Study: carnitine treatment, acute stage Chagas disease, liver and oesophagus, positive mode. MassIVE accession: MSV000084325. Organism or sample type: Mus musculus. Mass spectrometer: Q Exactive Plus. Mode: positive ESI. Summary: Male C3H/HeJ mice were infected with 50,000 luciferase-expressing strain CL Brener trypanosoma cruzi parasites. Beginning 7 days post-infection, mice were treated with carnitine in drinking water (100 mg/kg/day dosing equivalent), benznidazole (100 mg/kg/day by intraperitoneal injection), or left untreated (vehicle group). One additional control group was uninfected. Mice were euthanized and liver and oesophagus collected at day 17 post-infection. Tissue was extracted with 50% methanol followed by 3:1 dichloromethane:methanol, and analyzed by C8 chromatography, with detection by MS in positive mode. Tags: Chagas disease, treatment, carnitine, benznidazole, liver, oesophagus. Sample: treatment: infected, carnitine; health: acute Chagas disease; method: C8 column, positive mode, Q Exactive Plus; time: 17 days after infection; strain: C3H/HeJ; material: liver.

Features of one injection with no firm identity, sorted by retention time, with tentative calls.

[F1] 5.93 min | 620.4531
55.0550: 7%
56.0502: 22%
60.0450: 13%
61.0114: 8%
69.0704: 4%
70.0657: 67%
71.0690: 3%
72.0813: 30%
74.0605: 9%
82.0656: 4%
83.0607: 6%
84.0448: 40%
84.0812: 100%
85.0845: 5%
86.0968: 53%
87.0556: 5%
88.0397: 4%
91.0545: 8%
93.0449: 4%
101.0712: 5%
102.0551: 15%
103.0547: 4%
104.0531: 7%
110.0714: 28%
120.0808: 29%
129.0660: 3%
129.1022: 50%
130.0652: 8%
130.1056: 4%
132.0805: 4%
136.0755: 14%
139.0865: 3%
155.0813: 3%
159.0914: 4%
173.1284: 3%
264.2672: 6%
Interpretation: By mass alone: 130.0652 C9H8N+, 120.0808 C8H10N+, 110.0714 C5H8N3+, 102.0551 C4H8NO2+, 101.0712 C4H9N2O+, 91.0545 C7H7+, 86.0968 C5H12N+, 84.0812 C5H10N+, 84.0448 C4H6NO+, 83.0607 C4H7N2+, 74.0605 C3H8NO+, 72.0813 C4H10N+, 70.0657 C4H8N+, 60.0450 C2H6NO+, 56.0502 C3H6N+, 55.0550 C4H7+. Possible markers: 120.0808 (phenylalanine immonium), 110.0714 (histidine immonium), 84.0812 (lysine or pipecolate immonium).

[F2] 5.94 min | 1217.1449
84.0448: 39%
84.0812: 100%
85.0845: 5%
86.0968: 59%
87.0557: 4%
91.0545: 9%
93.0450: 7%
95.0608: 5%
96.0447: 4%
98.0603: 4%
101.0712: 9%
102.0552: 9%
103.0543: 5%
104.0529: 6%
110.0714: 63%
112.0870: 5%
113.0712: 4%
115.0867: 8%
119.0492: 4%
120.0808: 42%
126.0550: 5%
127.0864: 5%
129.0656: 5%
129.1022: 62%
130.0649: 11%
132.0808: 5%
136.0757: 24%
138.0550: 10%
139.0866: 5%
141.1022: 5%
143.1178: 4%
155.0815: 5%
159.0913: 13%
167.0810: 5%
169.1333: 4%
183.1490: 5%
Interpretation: By mass alone: 159.0913 C10H11N2+, 132.0808 C9H10N+, 130.0649 C9H8N+, 120.0808 C8H10N+, 115.0867 C5H11N2O+, 112.0870 C5H10N3+, 110.0714 C5H8N3+, 103.0543 C8H7+, 102.0552 C4H8NO2+, 101.0712 C4H9N2O+, 95.0608 C5H7N2+, 93.0450 C5H5N2+, 91.0545 C7H7+, 86.0968 C5H12N+, 84.0812 C5H10N+, 84.0448 C4H6NO+. Possible markers: 120.0808 (phenylalanine immonium), 110.0714 (histidine immonium), 86.0968 (leucine or isoleucine immonium).

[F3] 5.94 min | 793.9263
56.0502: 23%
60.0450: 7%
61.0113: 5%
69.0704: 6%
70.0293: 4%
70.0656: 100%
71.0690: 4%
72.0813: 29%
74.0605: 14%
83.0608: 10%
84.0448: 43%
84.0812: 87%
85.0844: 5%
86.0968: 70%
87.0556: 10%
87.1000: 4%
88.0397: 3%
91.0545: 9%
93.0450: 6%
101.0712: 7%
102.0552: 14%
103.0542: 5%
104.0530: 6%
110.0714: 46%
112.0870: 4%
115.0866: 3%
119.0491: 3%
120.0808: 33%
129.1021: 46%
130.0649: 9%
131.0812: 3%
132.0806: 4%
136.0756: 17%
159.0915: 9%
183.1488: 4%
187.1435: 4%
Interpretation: By mass alone: 159.0915 C10H11N2+, 130.0649 C9H8N+, 120.0808 C8H10N+, 110.0714 C5H8N3+, 102.0552 C4H8NO2+, 101.0712 C4H9N2O+, 93.0450 C5H5N2+, 91.0545 C7H7+, 87.0556 C3H7N2O+, 86.0968 C5H12N+, 84.0812 C5H10N+, 84.0448 C4H6NO+, 83.0608 C4H7N2+, 74.0605 C3H8NO+, 72.0813 C4H10N+, 70.0656 C4H8N+, 69.0704 C5H9+, 60.0450 C2H6NO+, 56.0502 C3H6N+. Possible markers: 120.0808 (phenylalanine immonium), 110.0714 (histidine immonium), 86.0968 (leucine or isoleucine immonium).

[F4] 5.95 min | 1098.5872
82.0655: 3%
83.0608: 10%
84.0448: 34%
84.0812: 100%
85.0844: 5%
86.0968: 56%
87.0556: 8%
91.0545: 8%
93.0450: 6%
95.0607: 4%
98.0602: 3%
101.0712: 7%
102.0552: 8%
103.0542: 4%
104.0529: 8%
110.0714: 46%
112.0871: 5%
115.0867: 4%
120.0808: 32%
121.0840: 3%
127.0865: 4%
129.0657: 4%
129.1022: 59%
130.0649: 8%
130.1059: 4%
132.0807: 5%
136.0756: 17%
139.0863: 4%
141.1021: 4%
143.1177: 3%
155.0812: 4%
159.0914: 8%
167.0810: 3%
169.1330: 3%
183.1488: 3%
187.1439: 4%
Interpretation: By mass alone: 159.0914 C10H11N2+, 130.0649 C9H8N+, 120.0808 C8H10N+, 110.0714 C5H8N3+, 102.0552 C4H8NO2+, 101.0712 C4H9N2O+, 93.0450 C5H5N2+, 91.0545 C7H7+, 87.0556 C3H7N2O+, 86.0968 C5H12N+, 84.0812 C5H10N+, 84.0448 C4H6NO+, 83.0608 C4H7N2+. Possible markers: 120.0808 (phenylalanine immonium), 110.0714 (histidine immonium), 86.0968 (leucine or isoleucine immonium).

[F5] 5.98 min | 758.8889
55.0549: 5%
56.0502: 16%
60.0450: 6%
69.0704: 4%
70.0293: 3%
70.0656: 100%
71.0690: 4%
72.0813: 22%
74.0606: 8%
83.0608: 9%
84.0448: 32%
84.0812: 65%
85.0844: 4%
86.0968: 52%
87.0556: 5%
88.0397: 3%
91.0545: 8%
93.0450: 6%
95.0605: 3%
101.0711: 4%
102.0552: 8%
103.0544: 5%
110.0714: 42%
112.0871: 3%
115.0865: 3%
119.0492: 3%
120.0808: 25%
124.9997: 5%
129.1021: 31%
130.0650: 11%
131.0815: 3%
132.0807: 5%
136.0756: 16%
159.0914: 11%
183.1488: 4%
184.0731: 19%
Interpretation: By mass alone: 159.0914 C10H11N2+, 132.0807 C9H10N+, 130.0650 C9H8N+, 120.0808 C8H10N+, 110.0714 C5H8N3+, 102.0552 C4H8NO2+, 93.0450 C5H5N2+, 91.0545 C7H7+, 87.0556 C3H7N2O+, 86.0968 C5H12N+, 84.0812 C5H10N+, 84.0448 C4H6NO+, 83.0608 C4H7N2+, 74.0606 C3H8NO+, 72.0813 C4H10N+, 70.0656 C4H8N+, 60.0450 C2H6NO+, 56.0502 C3H6N+, 55.0549 C4H7+. Possible markers: 120.0808 (phenylalanine immonium), 110.0714 (histidine immonium), 84.0812 (lysine or pipecolate immonium).

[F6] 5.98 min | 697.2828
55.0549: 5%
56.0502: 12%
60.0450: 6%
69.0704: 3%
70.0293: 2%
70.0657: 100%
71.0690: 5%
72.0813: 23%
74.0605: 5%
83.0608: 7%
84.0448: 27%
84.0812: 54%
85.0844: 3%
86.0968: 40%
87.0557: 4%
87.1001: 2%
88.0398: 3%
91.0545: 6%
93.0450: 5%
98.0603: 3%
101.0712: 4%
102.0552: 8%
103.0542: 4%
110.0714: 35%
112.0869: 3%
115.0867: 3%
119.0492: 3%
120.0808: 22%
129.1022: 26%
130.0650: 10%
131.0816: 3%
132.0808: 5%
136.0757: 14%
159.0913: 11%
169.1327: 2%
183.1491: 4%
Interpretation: By mass alone: 159.0913 C10H11N2+, 130.0650 C9H8N+, 120.0808 C8H10N+, 110.0714 C5H8N3+, 102.0552 C4H8NO2+, 93.0450 C5H5N2+, 91.0545 C7H7+, 86.0968 C5H12N+, 84.0812 C5H10N+, 84.0448 C4H6NO+, 83.0608 C4H7N2+, 74.0605 C3H8NO+, 72.0813 C4H10N+, 70.0657 C4H8N+, 60.0450 C2H6NO+, 56.0502 C3H6N+, 55.0549 C4H7+. Possible markers: 120.0808 (phenylalanine immonium), 110.0714 (histidine immonium), 86.0968 (leucine or isoleucine immonium).

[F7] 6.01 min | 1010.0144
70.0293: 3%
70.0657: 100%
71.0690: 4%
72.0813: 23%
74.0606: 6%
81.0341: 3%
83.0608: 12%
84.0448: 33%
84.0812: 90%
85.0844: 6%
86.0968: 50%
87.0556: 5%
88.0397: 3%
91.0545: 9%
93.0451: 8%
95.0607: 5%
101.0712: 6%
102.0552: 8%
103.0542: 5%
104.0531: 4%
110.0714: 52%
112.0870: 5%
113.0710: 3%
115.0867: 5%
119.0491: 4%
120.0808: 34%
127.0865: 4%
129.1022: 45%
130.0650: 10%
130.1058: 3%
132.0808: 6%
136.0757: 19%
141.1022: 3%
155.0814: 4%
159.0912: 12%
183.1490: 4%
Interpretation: By mass alone: 159.0912 C10H11N2+, 132.0808 C9H10N+, 130.0650 C9H8N+, 120.0808 C8H10N+, 115.0867 C5H11N2O+, 110.0714 C5H8N3+, 102.0552 C4H8NO2+, 101.0712 C4H9N2O+, 93.0451 C5H5N2+, 91.0545 C7H7+, 87.0556 C3H7N2O+, 86.0968 C5H12N+, 84.0812 C5H10N+, 84.0448 C4H6NO+, 83.0608 C4H7N2+, 74.0606 C3H8NO+, 72.0813 C4H10N+, 70.0657 C4H8N+. Possible markers: 120.0808 (phenylalanine immonium), 110.0714 (histidine immonium), 86.0968 (leucine or isoleucine immonium).

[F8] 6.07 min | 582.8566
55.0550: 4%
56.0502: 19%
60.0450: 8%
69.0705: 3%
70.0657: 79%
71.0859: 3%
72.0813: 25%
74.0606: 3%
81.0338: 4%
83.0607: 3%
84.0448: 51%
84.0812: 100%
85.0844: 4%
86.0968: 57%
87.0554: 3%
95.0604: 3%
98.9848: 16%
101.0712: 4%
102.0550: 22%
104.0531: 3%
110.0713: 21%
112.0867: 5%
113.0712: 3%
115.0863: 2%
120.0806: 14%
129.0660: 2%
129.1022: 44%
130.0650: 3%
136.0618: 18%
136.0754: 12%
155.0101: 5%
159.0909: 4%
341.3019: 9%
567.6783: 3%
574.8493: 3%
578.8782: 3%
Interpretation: By mass alone: 120.0806 C8H10N+, 110.0713 C5H8N3+, 102.0550 C4H8NO2+, 86.0968 C5H12N+, 84.0812 C5H10N+, 84.0448 C4H6NO+, 72.0813 C4H10N+, 70.0657 C4H8N+, 60.0450 C2H6NO+, 56.0502 C3H6N+. Possible markers: 110.0713 (histidine immonium), 86.0968 (leucine or isoleucine immonium), 84.0812 (lysine or pipecolate immonium).

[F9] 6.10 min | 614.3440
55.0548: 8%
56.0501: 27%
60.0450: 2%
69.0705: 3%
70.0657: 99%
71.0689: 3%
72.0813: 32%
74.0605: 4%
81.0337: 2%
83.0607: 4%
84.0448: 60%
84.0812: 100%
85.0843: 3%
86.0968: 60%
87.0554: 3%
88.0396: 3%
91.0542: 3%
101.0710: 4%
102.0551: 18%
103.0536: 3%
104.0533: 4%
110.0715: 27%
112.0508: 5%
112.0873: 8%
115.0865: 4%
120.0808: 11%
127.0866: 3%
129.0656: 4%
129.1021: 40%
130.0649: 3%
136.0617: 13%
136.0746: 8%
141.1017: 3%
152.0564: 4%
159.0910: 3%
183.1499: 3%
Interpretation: By mass alone: 120.0808 C8H10N+, 110.0715 C5H8N3+, 102.0551 C4H8NO2+, 86.0968 C5H12N+, 84.0812 C5H10N+, 84.0448 C4H6NO+, 72.0813 C4H10N+, 70.0657 C4H8N+, 56.0501 C3H6N+, 55.0548 C4H7+. Possible markers: 110.0715 (histidine immonium), 86.0968 (leucine or isoleucine immonium), 84.0812 (lysine or pipecolate immonium).

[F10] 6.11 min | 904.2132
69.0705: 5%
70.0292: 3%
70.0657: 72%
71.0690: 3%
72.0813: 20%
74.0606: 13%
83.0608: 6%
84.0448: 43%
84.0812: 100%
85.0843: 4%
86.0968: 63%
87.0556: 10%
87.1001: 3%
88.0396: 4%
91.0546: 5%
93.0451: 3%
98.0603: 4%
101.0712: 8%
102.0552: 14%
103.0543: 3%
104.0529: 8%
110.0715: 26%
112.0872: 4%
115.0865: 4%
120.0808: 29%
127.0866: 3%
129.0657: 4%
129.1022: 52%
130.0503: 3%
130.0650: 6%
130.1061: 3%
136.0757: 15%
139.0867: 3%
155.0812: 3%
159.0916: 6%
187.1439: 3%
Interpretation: By mass alone: 159.0916 C10H11N2+, 130.0650 C9H8N+, 120.0808 C8H10N+, 110.0715 C5H8N3+, 102.0552 C4H8NO2+, 101.0712 C4H9N2O+, 87.0556 C3H7N2O+, 86.0968 C5H12N+, 84.0812 C5H10N+, 84.0448 C4H6NO+, 83.0608 C4H7N2+, 74.0606 C3H8NO+, 72.0813 C4H10N+, 70.0657 C4H8N+. Possible markers: 120.0808 (phenylalanine immonium), 110.0715 (histidine immonium), 86.0968 (leucine or isoleucine immonium).

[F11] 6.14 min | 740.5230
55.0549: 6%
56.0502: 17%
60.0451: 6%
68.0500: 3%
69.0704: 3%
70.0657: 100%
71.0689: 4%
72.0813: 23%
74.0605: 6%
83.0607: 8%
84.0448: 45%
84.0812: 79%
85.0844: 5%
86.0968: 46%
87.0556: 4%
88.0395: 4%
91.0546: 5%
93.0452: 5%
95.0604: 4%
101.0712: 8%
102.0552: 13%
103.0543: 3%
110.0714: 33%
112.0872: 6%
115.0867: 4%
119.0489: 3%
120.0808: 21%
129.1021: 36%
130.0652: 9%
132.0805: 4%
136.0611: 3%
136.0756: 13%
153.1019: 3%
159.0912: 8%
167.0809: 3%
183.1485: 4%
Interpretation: Best ion formula, uncertain: C41H75NO8P+.
Peaks: 55.0549: C4H7+; 56.0502: C3H6N+; 60.0451: C2H6NO+; 70.0657: C4H8N+; 72.0813: C4H10N+; 74.0605: C3H8NO+; 84.0448: C4H6NO+; 84.0812: C5H10N+; 86.0968: C5H12N+; 88.0395: C3H6NO2+; 91.0546: C7H7+; 102.0552: C4H8NO2+; 120.0808: C8H10N+; 130.0652: C9H8N+; 136.0756: C8H10NO+

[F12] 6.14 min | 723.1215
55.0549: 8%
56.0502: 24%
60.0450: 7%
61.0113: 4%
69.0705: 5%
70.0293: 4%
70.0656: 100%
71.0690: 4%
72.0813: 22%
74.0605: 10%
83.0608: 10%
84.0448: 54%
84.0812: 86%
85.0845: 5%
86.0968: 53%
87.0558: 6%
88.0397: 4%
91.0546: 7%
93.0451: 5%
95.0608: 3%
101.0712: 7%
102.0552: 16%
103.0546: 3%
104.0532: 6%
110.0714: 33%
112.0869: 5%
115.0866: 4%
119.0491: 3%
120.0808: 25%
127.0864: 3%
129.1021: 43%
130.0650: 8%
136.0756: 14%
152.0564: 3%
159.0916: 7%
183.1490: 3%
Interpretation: By mass alone: 159.0916 C10H11N2+, 130.0650 C9H8N+, 120.0808 C8H10N+, 112.0869 C5H10N3+, 110.0714 C5H8N3+, 102.0552 C4H8NO2+, 101.0712 C4H9N2O+, 93.0451 C5H5N2+, 91.0546 C7H7+, 87.0558 C3H7N2O+, 86.0968 C5H12N+, 84.0812 C5H10N+, 84.0448 C4H6NO+, 83.0608 C4H7N2+, 74.0605 C3H8NO+, 72.0813 C4H10N+, 70.0656 C4H8N+, 60.0450 C2H6NO+, 56.0502 C3H6N+, 55.0549 C4H7+. Possible markers: 120.0808 (phenylalanine immonium), 110.0714 (histidine immonium), 86.0968 (leucine or isoleucine immonium).

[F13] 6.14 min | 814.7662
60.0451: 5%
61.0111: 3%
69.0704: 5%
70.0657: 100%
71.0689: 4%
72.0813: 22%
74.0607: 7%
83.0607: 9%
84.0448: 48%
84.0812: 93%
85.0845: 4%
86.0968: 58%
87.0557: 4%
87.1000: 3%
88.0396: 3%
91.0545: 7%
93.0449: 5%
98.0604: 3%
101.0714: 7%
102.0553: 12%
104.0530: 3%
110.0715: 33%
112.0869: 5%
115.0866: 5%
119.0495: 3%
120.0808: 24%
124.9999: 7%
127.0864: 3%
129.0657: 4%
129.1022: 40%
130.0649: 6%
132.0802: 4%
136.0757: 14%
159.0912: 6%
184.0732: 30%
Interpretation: By mass alone: 159.0912 C10H11N2+, 130.0649 C9H8N+, 120.0808 C8H10N+, 102.0553 C4H8NO2+, 101.0714 C4H9N2O+, 91.0545 C7H7+, 86.0968 C5H12N+, 84.0812 C5H10N+, 84.0448 C4H6NO+, 83.0607 C4H7N2+, 74.0607 C3H8NO+, 72.0813 C4H10N+, 70.0657 C4H8N+, 60.0451 C2H6NO+. Possible markers: 120.0808 (phenylalanine immonium), 84.0812 (lysine or pipecolate immonium), 84.0448 (glutamate or glutamine fragment).

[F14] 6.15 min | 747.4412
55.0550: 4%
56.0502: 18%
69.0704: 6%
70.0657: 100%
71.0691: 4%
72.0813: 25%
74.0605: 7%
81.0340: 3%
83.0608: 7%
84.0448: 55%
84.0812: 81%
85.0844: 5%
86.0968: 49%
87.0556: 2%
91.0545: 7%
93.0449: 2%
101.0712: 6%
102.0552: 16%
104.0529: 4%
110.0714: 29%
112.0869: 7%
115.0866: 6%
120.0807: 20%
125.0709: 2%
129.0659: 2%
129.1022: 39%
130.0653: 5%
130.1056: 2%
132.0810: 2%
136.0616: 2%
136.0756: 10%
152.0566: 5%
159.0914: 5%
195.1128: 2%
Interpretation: By mass alone: 130.0653 C9H8N+, 120.0807 C8H10N+, 115.0866 C5H11N2O+, 112.0869 C5H10N3+, 110.0714 C5H8N3+, 102.0552 C4H8NO2+, 101.0712 C4H9N2O+, 91.0545 C7H7+, 86.0968 C5H12N+, 84.0812 C5H10N+, 84.0448 C4H6NO+, 83.0608 C4H7N2+, 74.0605 C3H8NO+, 72.0813 C4H10N+, 70.0657 C4H8N+, 69.0704 C5H9+, 56.0502 C3H6N+. Possible markers: 120.0807 (phenylalanine immonium), 110.0714 (histidine immonium), 86.0968 (leucine or isoleucine immonium).

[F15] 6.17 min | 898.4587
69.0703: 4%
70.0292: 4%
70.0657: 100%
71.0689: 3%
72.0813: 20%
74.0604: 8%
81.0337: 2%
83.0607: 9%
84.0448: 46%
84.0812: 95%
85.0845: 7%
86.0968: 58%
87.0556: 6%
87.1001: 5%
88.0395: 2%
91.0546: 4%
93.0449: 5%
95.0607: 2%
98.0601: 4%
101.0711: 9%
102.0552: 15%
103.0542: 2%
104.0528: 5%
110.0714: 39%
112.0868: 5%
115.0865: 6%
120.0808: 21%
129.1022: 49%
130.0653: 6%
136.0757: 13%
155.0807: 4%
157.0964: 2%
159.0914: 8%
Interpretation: By mass alone: 159.0914 C10H11N2+, 130.0653 C9H8N+, 120.0808 C8H10N+, 115.0865 C5H11N2O+, 110.0714 C5H8N3+, 102.0552 C4H8NO2+, 101.0711 C4H9N2O+, 87.0556 C3H7N2O+, 86.0968 C5H12N+, 84.0812 C5H10N+, 84.0448 C4H6NO+, 83.0607 C4H7N2+, 74.0604 C3H8NO+, 72.0813 C4H10N+, 70.0657 C4H8N+. Possible markers: 120.0808 (phenylalanine immonium), 110.0714 (histidine immonium), 86.0968 (leucine or isoleucine immonium).

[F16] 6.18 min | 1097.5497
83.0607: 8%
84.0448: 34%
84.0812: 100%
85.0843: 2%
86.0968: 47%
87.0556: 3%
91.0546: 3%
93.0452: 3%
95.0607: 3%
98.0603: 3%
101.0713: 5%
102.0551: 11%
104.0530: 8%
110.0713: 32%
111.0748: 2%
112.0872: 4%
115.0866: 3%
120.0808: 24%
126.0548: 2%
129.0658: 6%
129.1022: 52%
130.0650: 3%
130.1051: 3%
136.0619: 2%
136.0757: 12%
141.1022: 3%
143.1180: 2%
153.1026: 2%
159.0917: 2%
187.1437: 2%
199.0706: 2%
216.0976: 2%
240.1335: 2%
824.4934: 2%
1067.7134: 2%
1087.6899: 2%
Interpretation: By mass alone: 129.0658 C5H9N2O2+, 120.0808 C8H10N+, 110.0713 C5H8N3+, 102.0551 C4H8NO2+, 101.0713 C4H9N2O+, 86.0968 C5H12N+, 84.0812 C5H10N+, 84.0448 C4H6NO+, 83.0607 C4H7N2+. Possible markers: 120.0808 (phenylalanine immonium), 110.0713 (histidine immonium), 86.0968 (leucine or isoleucine immonium).
